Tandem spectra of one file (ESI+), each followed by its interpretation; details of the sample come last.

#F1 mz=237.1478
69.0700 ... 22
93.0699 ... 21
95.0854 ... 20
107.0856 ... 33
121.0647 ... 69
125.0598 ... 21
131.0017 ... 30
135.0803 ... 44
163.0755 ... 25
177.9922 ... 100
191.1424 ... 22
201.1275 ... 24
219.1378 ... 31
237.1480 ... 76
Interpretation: The ion is C14H21O3+. Elutes at 177 s.
Peak assignments: 237.1480 precursor | 219.1378 C14H19O2+ (loss of H2O) | 201.1275 C14H17O+ (loss of 2 H2O) | 191.1424 C13H19O+ (loss of CH2O2) | 163.0755 C10H11O2+ (loss of C4H10O) | 135.0803 C9H11O+ | 125.0598 C7H9O2+ | 121.0647 C8H9O+ | 107.0856 C8H11+ | 95.0854 C7H11+ | 93.0699 C7H9+ | 69.0700 C5H9+

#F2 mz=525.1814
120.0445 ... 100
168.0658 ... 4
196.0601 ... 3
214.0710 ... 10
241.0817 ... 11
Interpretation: Tentatively Nc1ccc(C(=O)NC(CCC(=O)NC(CCC(=O)NC(CCC(=O)O)C(=O)O)C(=O)O)C(=O)O)cc1 (C22H28N4O11, [M+H]+). Class: Carboxylic acids and derivatives. Elutes at 140 s.
Peak assignments: 241.0817 C10H13N2O5+ | 214.0710 C9H12NO5+ | 120.0445 C7H6NO+
Ranked candidates for C22H28N4O11 [M+H]+: Nc1ccc(C(=O)NC(CCC(=O)NC(CCC(=O)NC(CCC(=O)O)C(=O)O)C(=O)O)C(=O)O)cc1 69% | none of these 31%

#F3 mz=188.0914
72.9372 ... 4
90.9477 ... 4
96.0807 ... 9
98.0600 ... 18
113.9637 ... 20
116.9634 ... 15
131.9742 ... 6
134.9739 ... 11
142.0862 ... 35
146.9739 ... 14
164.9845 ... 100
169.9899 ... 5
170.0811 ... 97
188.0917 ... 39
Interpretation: The ion is C8H14NO4+. Elutes at 125 s.

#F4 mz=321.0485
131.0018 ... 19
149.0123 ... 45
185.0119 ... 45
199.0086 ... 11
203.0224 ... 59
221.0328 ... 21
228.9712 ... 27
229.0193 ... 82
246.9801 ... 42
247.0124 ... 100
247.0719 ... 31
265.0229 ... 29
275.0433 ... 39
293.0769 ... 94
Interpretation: Neutral losses: CH2O2 to 275.0433. No confident formula. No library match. Elutes at 154 s.

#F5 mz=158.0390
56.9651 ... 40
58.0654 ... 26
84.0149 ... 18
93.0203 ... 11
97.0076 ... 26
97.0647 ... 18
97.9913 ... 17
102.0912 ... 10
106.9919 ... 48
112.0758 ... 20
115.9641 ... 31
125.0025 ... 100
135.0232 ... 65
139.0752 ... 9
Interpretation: Low-mass fragments fit 97.0647 C6H9O+, 58.0654 C3H8N+. No confident formula. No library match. Elutes at 154 s.

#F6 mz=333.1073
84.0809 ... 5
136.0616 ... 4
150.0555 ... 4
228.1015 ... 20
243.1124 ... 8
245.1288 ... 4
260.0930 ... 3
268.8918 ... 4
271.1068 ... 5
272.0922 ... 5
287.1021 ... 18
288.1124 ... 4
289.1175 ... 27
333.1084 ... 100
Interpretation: Best ion formula, uncertain: C16H17N2O6+. Elutes at 130 s.
Peak assignments: 333.1084 precursor | 289.1175 C15H17N2O4+ (loss of CO2) | 287.1021 C15H15N2O4+ (loss of CH2O2) | 272.0922 C15H14NO4+ (loss of CH3NO2) | 271.1068 C15H15N2O3+ (loss of CH2O3) | 245.1288 C14H17N2O2+ (loss of C2O4) | 243.1124 C14H15N2O2+ (loss of C2H2O4) | 228.1015 C14H14NO2+ | 150.0555 C8H8NO2+ | 84.0809 C5H10N+

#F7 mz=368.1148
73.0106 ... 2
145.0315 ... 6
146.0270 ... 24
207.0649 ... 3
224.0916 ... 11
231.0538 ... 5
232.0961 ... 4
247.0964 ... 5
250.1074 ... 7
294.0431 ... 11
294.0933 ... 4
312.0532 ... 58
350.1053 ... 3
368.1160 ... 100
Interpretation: Best ion formula, uncertain: C17H22NO6S+. Elutes at 209 s.
Peak assignments: 368.1160 precursor | 350.1053 C17H20NO5S+ (loss of H2O) | 312.0532 C13H14NO6S+ (loss of C4H8) | 294.0431 C13H12NO5S+ (loss of C4H10O) | 250.1074 C13H16NO4+ | 247.0964 C14H15O4+ | 232.0961 C13H14NO3+ | 224.0916 C11H14NO4+ | 207.0649 C11H11O4+ | 146.0270 C5H8NO2S+ | 145.0315 C6H9O2S+ | 73.0106 C3H5S+

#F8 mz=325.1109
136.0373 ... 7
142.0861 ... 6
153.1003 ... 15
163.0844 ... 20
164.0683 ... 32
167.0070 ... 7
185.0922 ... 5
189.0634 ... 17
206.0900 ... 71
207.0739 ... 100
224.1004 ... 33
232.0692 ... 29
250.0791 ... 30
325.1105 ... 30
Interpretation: Neutral losses: C2H5NO2 to 250.0791. Low-mass fragments fit 142.0861 C7H12NO2+. No confident formula. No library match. Elutes at 140 s.

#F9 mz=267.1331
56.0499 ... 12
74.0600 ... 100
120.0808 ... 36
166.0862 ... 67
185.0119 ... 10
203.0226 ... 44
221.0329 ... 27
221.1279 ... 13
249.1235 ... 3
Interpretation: [M+H]+ of C13H18N2O4; probably H-Thr-Phe-OH, CC(O)C(N)C(=O)NC(Cc1ccccc1)C(=O)O or a near isomer. Class: Carboxylic acids and derivatives. Elutes at 161 s.
Peak assignments: 221.1279 C12H17N2O2+ (loss of CH2O2) | 166.0862 C9H12NO2+ | 120.0808 C8H10N+ | 74.0600 C3H8NO+ | 56.0499 C3H6N+
Ranked candidates for C13H18N2O4 [M+H]+: H-Thr-Phe-OH, CC(O)C(N)C(=O)NC(Cc1ccccc1)C(=O)O 90% | none of these 10%

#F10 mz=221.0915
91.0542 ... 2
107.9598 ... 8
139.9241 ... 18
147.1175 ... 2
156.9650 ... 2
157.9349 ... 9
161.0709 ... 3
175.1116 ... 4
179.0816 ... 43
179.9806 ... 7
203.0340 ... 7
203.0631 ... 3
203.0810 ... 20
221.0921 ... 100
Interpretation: Best ion formula, uncertain: C11H13N2O3+. Elutes at 170 s.
Peak assignments: 221.0921 precursor | 203.0810 C11H11N2O2+ (loss of H2O) | 179.0816 C9H11N2O2+ (loss of C2H2O) | 161.0709 C9H9N2O+ (loss of C2H4O2) | 91.0542 C7H7+

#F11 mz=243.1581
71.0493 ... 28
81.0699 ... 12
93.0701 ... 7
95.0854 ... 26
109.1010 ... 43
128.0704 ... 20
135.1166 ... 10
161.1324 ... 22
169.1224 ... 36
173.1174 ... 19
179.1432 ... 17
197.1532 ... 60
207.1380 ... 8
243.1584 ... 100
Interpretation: Likely formula C13H22O4 ([M+H]+, ion C13H23O4+). Elutes at 225 s.
Peak assignments: 243.1584 precursor | 207.1380 C13H19O2+ (loss of 2 H2O) | 197.1532 C12H21O2+ (loss of CH2O2) | 179.1432 C12H19O+ (loss of CH2O2 + H2O) | 173.1174 C9H17O3+ (loss of C4H6O) | 169.1224 C10H17O2+ (loss of C3H6O2) | 161.1324 C12H17+ (loss of CH6O4) | 135.1166 C10H15+ | 109.1010 C8H13+ | 95.0854 C7H11+ | 93.0701 C7H9+ | 81.0699 C6H9+ | 71.0493 C4H7O+

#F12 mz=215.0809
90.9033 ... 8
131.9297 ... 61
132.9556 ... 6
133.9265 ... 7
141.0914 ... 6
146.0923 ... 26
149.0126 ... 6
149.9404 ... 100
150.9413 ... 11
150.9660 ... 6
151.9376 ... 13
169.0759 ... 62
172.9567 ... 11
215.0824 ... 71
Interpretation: Best ion formula, uncertain: C12H11N2O2+. Much of the strong signal is not assigned to this ion. Elutes at 181 s.

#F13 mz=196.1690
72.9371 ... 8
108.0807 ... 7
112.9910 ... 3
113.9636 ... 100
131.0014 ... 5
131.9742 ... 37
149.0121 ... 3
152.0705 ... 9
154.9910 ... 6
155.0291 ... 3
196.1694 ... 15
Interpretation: Best ion formula, uncertain: C12H22NO+. Much of the strong signal is not assigned to this ion. Elutes at 217 s.

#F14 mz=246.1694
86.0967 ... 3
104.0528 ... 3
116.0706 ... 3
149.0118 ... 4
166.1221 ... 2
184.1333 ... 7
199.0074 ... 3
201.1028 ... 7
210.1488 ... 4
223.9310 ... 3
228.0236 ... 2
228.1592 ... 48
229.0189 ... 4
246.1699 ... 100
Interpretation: Best ion formula, uncertain: C12H24NO4+. Elutes at 146 s.
Peak assignments: 246.1699 precursor | 228.1592 C12H22NO3+ (loss of H2O) | 210.1488 C12H20NO2+ (loss of 2 H2O) | 184.1333 C10H18NO2+ (loss of C2H6O2) | 166.1221 C10H16NO+ (loss of C2H8O3) | 116.0706 C5H10NO2+ | 86.0967 C5H12N+

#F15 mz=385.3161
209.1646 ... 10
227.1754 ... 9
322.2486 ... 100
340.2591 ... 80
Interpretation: Neutral losses: C2H7N to 340.2591. Candidate ion formulas, none certain: C20H41N4O3+ 0.78. If right, neutral C20H40N4O3, [M+H]+. If C20H41N4O3+: assigned ions: 340.2591 C18H34N3O3+, 322.2486 C18H32N3O2+, 227.1754 C12H23N2O2+, 209.1646 C12H21N2O+. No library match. Elutes at 187 s.

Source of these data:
Sample origin: Hylobates lar
MS platform: Q Exactive
Preparation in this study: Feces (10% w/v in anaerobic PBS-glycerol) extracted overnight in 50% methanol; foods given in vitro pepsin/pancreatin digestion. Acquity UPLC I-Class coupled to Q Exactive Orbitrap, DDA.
Extract: 50% methanol
Method: LC-MS/MS, Q Exactive, DDA
Material: feces
Study: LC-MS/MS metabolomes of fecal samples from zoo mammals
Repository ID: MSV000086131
